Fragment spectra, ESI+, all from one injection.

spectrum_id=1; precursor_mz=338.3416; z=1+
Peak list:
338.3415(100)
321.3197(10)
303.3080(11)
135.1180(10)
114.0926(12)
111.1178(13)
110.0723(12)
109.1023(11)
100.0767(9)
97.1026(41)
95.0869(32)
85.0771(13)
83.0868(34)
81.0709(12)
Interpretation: A weak lead: FA 22:1 amide, C22H43NO, [M+H]+. Observed at 6.9 min.

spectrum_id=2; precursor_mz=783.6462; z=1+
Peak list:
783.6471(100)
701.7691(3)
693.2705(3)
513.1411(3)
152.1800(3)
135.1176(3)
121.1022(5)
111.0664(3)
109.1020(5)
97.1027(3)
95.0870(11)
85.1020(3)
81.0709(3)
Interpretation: Tentative composition C48H88NaO6+. Observed at 7.4 min.

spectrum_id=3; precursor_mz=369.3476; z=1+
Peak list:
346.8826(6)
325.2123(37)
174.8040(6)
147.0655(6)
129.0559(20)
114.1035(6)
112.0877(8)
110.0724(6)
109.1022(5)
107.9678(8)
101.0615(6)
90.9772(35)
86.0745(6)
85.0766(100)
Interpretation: Low-mass fragments fit 109.1022 C8H13+, 85.0766 C4H9N2+. Formula: undetermined. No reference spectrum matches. Observed at 7.6 min.

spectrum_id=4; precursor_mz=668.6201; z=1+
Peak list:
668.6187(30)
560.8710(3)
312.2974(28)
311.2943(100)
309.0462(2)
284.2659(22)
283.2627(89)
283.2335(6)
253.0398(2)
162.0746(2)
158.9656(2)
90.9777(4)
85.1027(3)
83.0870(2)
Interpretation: Tentative formulas, best first: C41H82NO5+, score 0.72. The first would be C41H78O5 as [M+NH4]+. Under C41H82NO5+: fragments: 311.2943 C20H39O2+, 283.2627 C18H35O2+. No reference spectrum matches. Observed at 7.7 min.

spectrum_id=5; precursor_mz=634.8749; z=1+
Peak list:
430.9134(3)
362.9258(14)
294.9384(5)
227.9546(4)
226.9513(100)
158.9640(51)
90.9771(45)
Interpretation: Reads as inorganic or metal-containing ion. Observed at 7.8 min.

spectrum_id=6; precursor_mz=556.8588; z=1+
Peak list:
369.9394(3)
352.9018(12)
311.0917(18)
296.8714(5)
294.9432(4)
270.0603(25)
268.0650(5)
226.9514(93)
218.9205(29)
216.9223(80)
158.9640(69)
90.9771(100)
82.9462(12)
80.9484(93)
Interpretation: Reads as inorganic or metal-containing ion. Observed at 7.8 min.

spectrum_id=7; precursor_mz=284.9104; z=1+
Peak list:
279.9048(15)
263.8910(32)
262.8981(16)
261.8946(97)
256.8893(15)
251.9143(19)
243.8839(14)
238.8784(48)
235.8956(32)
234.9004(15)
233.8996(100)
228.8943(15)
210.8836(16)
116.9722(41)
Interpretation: Reads as inorganic or metal-containing ion. Observed at 7.8 min.

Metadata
Organism: Homo sapiens
Mass spectrometer: Q Exactive
Preparation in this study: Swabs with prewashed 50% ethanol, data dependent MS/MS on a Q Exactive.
Extract: 50% ethanol swab
Material: skin or object surface swab
Study: MS Group 4 Person 4.1 through 4.4
Accession: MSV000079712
